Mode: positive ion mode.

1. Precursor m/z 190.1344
70.066 25 C4H8N+
71.050 2
84.081 3 C5H10N+
86.060 2
108.081 2 C7H10N+ (C4H6N2 lost)
109.076 3 C6H9N2+ (C5H7N lost)
112.084 2
120.081 5 C8H10N+ (C3H6N2 lost)
123.092 18 C7H11N2+ (C4H5N lost)
129.091 3
144.081 4 C10H10N+ (CH6N2 lost)
144.102 3
146.097 2 C10H12N+ (CH4N2 lost)
147.092 2 C9H11N2+ (C2H5N lost)
148.087 3 C8H10N3+ (C3H6 lost)
163.087 3
172.075 2
172.088 2
172.113 4
173.071 3
173.108 3 C11H13N2+ (NH3 lost)
190.135 100 C11H16N3+ (precursor)
Interpretation: C11H16N3+; most likely C11H15N3 as [M+H]+. No structure assigned. A better scan would help confirm this. Estimated probability 0.72. Retention time: 128 s.

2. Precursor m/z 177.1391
70.065 29 C4H8N+
84.081 7 C5H10N+ (C6H7N lost)
91.054 6 C7H7+ (C4H10N2 lost)
94.065 6 C6H8N+ (C5H9N lost)
105.034 11
109.076 12 C6H9N2+ (C5H8 lost)
110.097 14 C7H12N+ (C4H5N lost)
120.081 11 C8H10N+ (C3H7N lost)
122.097 34 C8H12N+ (C3H5N lost)
134.097 6 C9H12N+ (C2H5N lost)
136.113 7 C9H14N+ (C2H3N lost)
138.092 9
143.086 6
148.113 100 C10H14N+ (CH3N lost)
150.091 8
151.086 6
152.107 6
161.071 17
161.108 6 C10H13N2+ (CH4 lost)
162.055 12
162.091 14
162.128 14
Interpretation: Tentative composition C11H17N2+. Estimated probability 0.75. Retention time: 128 s.

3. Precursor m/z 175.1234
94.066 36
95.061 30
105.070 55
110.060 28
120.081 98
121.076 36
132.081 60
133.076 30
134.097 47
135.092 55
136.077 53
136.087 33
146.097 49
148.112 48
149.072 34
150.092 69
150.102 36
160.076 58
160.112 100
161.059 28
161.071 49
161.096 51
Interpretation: Composition C11H15N2+; not identified further. Retention time: 129 s.

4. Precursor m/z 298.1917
70.066 25 C4H8N+
84.081 18 C5H10N+
86.096 7 C5H12N+
109.076 45 C6H9N2+
115.087 8 C5H11N2O+
124.076 5 C7H10NO+
127.086 5 C6H11N2O+
167.118 7 C9H15N2O+
188.107 74 C12H14NO+
189.116 21 C12H15NO+•
190.123 4 C12H16NO+
202.123 4 C13H16NO+ (C5H8N2 lost)
228.138 15 C15H18NO+ (C3H6N2 lost)
271.181 100 C17H23N2O+ (HCN lost)
271.211 5
272.184 13
298.192 7 C18H24N3O+ (precursor)
Interpretation: Tentative composition C18H24N3O+. A better scan would help confirm this. Estimated probability 0.78. Retention time: 129 s.

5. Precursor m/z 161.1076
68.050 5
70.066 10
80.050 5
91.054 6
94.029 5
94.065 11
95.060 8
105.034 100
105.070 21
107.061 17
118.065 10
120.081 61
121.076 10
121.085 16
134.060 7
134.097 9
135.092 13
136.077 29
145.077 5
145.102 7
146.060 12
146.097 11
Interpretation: Tentative composition C10H13N2+. Some main peaks are unassigned, so the spectrum may be mixed. Retention time: 129 s.

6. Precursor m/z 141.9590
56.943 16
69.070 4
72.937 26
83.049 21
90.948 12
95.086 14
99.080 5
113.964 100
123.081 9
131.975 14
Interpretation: Likely iron adduct ion: FeC3H4NO2+. Estimated probability 0.97. Retention time: 130 s.

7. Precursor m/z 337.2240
70.066 100 C4H8N+
72.081 10 C4H10N+
84.081 5 C5H10N+
86.097 18 C5H12N+
101.060 5 C5H9O2+
115.087 4 C5H11N2O+
116.071 4 C5H10NO2+
120.081 6 C8H10N+
127.087 35 C6H11N2O+
129.103 15 C6H13N2O+
143.118 4 C7H15N2O+
169.133 4 C9H17N2O+
173.093 5 C7H13N2O3+
181.098 11 C9H13N2O2+
183.150 100 C10H19N2O+
184.153 6
209.093 7 C10H13N2O3+
211.145 15 C11H19N2O2+
224.140 5 C11H18N3O2+
268.166 21 C13H22N3O3+ (C4H7N lost)
337.228 4 C17H29N4O3+ (precursor)
Interpretation: Tentative composition C17H29N4O3+. Another ion of the same compound would help confirm this. Estimated probability 0.79. Retention time: 130 s.

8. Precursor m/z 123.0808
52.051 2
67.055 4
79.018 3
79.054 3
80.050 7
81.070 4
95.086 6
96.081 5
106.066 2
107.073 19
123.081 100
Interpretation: Composition C8H11O+; not identified further. May be an in-source fragment. Retention time: 130 s.

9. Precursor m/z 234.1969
70.066 20 C4H8N+
82.065 4 C5H8N+
84.081 5 C5H10N+
87.055 6
96.045 5
97.065 9
109.076 100 C6H9N2+
111.081 8
120.081 8 C8H10N+
134.097 5 C9H12N+
138.128 61 C9H16N+ (C5H8N2 lost)
153.091 6
165.139 6 C10H17N2+ (C4H7N lost)
177.103 5
189.103 7
199.097 6
207.113 5
207.186 74 C13H23N2+ (HCN lost)
208.189 4
217.096 4
217.135 10
234.196 16 C14H24N3+ (precursor)
Interpretation: Tentative composition C14H24N3+. Estimated probability 0.80. Retention time: 131 s.

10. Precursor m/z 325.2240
70.066 99 C4H8N+
72.081 18 C4H10N+
84.081 7 C5H10N+
86.061 4 C4H8NO+
86.097 7 C5H12N+
115.087 15 C5H11N2O+
127.087 5 C6H11N2O+
129.103 19 C6H13N2O+
155.082 6 C7H11N2O2+
157.097 6 C7H13N2O2+
169.134 100 C9H17N2O+
183.150 19 C10H19N2O+
193.098 5 C10H13N2O2+
197.129 15 C10H17N2O2+
213.124 6 C10H17N2O3+
238.154 5
254.150 4 C12H20N3O3+ (C4H9N lost)
Interpretation: C16H29N4O3+; most likely C16H28N4O3 as [M+H]+. No structure assigned. Estimated probability 0.90. Retention time: 132 s.

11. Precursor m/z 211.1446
70.065 27 C4H8N+
72.081 7 C4H10N+
81.033 9 C5H5O+
83.049 8 C5H7O+
86.096 14 C5H12N+
98.060 9 C5H8NO+
98.096 9 C6H12N+
105.034 21 C7H5O+
112.075 11 C6H10NO+ (C5H9NO lost)
140.071 7 C7H10NO2+ (C4H9N lost)
149.060 43
152.107 18 C9H14NO+ (C2H5NO lost)
155.081 9 C7H11N2O2+ (C4H8 lost)
165.102 15 C9H13N2O+ (C2H6O lost)
166.086 9 C9H12NO2+ (C2H7N lost)
166.122 7 C10H16NO+ (CH3NO lost)
169.098 17 C8H13N2O2+ (C3H6 lost)
192.150 7
193.098 24
193.135 20 C11H17N2O+ (H2O lost)
194.118 32 C11H16NO2+ (NH3 lost)
211.144 100 C11H19N2O2+ (precursor)
Interpretation: C11H19N2O2+; most likely C11H18N2O2 as [M+H]+. No structure assigned. Estimated probability 0.77. Retention time: 132 s.

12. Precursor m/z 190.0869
107.049 4 C7H7O+ (C4H5NO lost)
120.081 100 C8H10N+ (C3H2O2 lost)
121.084 5
162.092 6 C10H12NO+ (CO lost)
Interpretation: Tentative composition C11H12NO2+. Estimated probability 0.81. Retention time: 132 s.
Structure candidates, most likely first: N-acetylphenylalanine, CC(=O)NC(Cc1ccccc1)C(=O)O as [M+H-H2O]+ (0.11); 4-benzyl-2-methyl-4H-1,3-oxazol-5-one, CC1=NC(Cc2ccccc2)C(=O)O1 as [M+H]+ (0.04); something else (0.85)

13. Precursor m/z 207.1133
70.065 32 C4H8N+
84.081 12 C5H10N+
86.097 27 C5H12N+
98.060 13 C5H8NO+
112.075 12 C6H10NO+ (C5H5NO lost)
121.084 17
123.092 71 C7H11N2+ (C4H4O2 lost)
124.040 18 C6H6NO2+ (C5H9N lost)
124.051 16
125.072 17 C6H9N2O+ (C5H6O lost)
149.108 13 C9H13N2+ (C2H2O2 lost)
150.091 47 C9H12NO+ (C2H3NO lost)
163.086 28
163.123 18 C10H15N2+ (CO2 lost)
164.107 27 C10H14NO+ (HNCO lost)
177.139 12
181.134 15
191.082 31 C10H11N2O2+ (CH4 lost)
191.116 35
191.155 100
192.102 26
192.138 15
Interpretation: Tentative composition C11H15N2O2+. Estimated probability 0.56. Retention time: 133 s.

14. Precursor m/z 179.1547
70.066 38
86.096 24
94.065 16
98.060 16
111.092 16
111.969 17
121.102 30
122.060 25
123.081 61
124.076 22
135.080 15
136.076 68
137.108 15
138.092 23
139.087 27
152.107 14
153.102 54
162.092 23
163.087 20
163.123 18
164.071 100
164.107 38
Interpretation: Composition C11H19N2+; not identified further. A better scan would help confirm this. Some main peaks are unassigned, so the spectrum may be mixed. Retention time: 133 s.

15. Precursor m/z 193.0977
55.055 5 C4H7+
70.065 7 C4H8N+
82.065 69 C5H8N+
94.029 21 C5H4NO+ (C5H9NO lost)
98.060 11 C5H8NO+ (C5H5NO lost)
126.055 13 C6H8NO2+ (C4H5N lost)
144.066 100
148.076 7 C9H10NO+ (CH3NO lost)
149.107 4 C9H13N2+ (CO2 lost)
165.102 5 C9H13N2O+ (CO lost)
174.092 5
175.087 7 C10H11N2O+ (H2O lost)
175.123 4
176.071 4 C10H10NO2+ (NH3 lost)
176.107 4
193.098 74 C10H13N2O2+ (precursor)
Interpretation: Tentative composition C10H13N2O2+. Estimated probability 0.59. Retention time: 133 s.

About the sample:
Source: Homo sapiens
MS platform: Q Exactive
Method: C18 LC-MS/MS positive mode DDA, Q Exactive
Material: tooth crown (enamel and dentin)
Treatment: hydrogen peroxide bleaching
Title: phase 3 300 human teeth samples
